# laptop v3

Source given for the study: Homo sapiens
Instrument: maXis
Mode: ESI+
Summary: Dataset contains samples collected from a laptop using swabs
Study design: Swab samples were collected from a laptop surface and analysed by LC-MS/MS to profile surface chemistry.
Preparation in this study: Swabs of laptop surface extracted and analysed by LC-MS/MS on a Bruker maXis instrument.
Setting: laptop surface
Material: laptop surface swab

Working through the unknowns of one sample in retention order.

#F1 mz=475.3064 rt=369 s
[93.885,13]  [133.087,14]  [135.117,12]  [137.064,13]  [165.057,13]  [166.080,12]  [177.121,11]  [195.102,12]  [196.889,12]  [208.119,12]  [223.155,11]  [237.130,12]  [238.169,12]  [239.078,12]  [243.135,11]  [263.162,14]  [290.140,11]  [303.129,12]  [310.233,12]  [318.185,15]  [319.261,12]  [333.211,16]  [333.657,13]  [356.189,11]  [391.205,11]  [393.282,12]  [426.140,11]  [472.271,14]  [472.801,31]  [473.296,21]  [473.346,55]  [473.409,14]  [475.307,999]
Tentative composition C28H43O6+. A better scan would help confirm this.

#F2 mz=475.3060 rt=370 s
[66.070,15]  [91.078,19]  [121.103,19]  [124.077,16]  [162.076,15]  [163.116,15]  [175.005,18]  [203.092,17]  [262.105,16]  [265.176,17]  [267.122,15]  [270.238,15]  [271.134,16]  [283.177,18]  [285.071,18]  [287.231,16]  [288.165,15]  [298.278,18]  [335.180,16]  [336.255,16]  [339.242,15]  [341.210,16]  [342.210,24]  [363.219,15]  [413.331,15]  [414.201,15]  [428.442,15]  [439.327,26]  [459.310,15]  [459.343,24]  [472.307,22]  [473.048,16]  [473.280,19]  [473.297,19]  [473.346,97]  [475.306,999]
Tentative composition C28H43O6+. A better scan would help confirm this.

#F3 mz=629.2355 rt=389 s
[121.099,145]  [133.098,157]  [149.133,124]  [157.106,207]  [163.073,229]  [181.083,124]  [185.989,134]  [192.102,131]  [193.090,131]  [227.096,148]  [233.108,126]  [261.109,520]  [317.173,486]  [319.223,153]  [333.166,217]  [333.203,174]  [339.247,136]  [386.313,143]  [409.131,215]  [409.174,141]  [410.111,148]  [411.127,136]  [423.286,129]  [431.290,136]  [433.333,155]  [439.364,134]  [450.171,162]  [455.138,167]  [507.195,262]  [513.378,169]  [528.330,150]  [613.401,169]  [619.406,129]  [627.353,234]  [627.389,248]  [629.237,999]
Low-mass fragments fit 149.133 C11H17+.

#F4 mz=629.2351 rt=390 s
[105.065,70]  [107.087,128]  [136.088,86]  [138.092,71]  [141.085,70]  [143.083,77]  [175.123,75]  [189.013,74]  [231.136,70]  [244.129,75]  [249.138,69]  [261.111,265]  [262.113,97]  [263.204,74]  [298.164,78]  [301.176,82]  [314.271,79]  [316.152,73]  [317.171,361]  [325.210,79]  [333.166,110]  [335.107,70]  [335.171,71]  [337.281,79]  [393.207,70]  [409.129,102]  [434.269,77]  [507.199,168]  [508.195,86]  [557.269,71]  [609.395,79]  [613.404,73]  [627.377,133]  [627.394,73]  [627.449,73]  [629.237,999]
Low-mass fragments fit 138.092 C8H12NO+, 105.065 C3H9N2O2+.

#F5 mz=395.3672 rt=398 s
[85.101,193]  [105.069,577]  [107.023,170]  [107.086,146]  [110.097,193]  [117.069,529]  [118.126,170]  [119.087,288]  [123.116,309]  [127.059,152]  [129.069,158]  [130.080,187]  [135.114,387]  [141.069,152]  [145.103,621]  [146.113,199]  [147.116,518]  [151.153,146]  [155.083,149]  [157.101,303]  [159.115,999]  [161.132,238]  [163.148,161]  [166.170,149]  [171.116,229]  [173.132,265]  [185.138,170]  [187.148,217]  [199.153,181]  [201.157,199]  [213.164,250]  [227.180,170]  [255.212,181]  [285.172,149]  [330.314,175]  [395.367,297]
The ion is C29H47+. A better scan would help confirm this.

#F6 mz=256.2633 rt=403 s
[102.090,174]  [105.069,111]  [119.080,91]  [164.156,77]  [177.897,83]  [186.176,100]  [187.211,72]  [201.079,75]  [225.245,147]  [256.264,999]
Tentative composition C16H34NO+.

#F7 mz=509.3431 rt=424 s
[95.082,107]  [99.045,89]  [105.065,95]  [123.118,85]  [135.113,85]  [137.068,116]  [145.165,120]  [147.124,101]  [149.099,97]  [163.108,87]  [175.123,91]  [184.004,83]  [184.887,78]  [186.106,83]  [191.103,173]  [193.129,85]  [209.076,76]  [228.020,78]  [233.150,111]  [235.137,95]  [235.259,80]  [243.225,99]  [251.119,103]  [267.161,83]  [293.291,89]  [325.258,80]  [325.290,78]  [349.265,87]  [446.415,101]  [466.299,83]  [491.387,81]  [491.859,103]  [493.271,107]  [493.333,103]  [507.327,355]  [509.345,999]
Low-mass fragments fit 147.124 C5H15N4O+, 135.113 C5H15N2O2+, 123.118 C9H15+, 105.065 C3H9N2O2+, 99.045 C5H7O2+.

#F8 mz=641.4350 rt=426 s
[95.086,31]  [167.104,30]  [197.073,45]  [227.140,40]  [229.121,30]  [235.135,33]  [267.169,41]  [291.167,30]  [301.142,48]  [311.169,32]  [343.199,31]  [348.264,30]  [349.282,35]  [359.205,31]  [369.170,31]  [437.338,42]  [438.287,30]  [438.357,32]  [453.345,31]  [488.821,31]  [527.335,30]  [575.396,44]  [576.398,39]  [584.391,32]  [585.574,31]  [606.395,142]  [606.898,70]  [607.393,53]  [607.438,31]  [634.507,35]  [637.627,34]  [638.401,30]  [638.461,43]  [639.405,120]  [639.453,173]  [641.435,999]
Losses from the precursor: H2O + NH3 to 606.395, C8H13NO5 to 438.357. Low-mass fragments fit 95.086 C7H11+.

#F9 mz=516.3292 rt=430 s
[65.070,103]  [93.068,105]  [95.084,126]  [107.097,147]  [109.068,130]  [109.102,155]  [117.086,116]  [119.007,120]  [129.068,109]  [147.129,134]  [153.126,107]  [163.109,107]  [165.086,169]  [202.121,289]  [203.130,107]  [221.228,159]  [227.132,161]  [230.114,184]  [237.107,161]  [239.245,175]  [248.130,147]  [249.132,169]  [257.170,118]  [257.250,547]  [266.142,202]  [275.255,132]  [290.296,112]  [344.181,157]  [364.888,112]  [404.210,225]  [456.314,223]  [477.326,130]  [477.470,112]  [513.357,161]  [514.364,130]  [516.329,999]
Tentative composition C28H47NNaO6+. A better scan would help confirm this.

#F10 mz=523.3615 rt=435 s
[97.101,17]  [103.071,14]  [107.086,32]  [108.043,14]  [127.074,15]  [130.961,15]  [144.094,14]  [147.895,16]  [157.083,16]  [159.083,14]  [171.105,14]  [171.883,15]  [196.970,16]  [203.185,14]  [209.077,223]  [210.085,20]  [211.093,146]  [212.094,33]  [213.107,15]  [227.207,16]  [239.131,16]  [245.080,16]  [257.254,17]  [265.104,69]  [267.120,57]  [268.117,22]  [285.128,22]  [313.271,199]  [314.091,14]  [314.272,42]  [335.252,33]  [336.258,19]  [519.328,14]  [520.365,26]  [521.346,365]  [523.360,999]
The ion is C28H52NaO7+.

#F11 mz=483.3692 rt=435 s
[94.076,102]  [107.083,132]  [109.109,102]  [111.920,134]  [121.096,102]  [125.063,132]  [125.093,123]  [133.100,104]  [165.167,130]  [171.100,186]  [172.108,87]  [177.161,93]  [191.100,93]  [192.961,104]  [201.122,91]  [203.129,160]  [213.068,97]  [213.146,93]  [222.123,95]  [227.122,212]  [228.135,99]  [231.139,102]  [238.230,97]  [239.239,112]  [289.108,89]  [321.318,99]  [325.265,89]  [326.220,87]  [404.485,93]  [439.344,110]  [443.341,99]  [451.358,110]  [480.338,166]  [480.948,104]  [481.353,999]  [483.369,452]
Low-mass fragments fit 172.108 C7H14N3O2+, 121.096 C4H13N2O2+.

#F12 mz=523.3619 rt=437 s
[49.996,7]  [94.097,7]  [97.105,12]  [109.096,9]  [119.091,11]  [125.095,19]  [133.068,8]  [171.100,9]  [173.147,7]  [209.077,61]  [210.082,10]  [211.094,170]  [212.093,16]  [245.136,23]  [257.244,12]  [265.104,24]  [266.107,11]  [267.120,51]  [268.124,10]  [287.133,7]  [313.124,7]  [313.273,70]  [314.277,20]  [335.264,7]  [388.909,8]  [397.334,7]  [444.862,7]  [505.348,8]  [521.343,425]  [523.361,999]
The ion is C28H52NaO7+.

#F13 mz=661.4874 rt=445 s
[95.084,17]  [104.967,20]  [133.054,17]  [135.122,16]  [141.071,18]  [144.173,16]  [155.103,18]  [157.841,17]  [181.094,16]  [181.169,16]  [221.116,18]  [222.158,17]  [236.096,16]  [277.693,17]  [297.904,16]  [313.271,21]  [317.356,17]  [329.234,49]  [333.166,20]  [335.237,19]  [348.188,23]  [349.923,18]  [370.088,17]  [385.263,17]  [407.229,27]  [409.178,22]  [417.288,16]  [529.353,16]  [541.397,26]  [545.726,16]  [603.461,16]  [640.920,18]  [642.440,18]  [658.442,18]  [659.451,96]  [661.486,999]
Unassigned.

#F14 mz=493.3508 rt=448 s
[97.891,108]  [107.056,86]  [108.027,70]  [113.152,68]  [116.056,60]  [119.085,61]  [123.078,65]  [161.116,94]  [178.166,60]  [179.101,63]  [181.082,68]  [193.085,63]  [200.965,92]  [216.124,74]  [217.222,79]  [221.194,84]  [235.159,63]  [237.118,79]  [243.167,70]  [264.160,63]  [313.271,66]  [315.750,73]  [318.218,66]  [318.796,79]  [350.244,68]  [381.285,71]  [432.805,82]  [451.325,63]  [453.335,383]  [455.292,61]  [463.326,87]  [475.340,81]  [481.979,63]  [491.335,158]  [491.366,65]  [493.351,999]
Losses from the precursor: H2O to 475.340. Low-mass fragments fit 119.085 C9H11+.

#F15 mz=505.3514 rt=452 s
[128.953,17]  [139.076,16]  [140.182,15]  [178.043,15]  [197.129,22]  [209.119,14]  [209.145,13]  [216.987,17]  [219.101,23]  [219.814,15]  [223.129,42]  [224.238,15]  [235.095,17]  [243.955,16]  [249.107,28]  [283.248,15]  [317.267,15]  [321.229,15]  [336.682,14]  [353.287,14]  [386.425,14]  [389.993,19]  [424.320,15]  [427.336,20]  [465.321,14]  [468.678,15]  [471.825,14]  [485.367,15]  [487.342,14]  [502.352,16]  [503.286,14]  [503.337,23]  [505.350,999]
Tentative composition C30H49O6+. A better scan would help confirm this.

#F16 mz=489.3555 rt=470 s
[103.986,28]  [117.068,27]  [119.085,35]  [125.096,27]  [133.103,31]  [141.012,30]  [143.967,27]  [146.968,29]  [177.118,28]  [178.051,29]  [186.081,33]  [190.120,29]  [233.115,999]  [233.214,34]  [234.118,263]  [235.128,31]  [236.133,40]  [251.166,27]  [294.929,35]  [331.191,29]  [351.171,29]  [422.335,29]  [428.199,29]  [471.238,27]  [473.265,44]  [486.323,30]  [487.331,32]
Tentative composition C30H49O5+. A better scan would help confirm this.
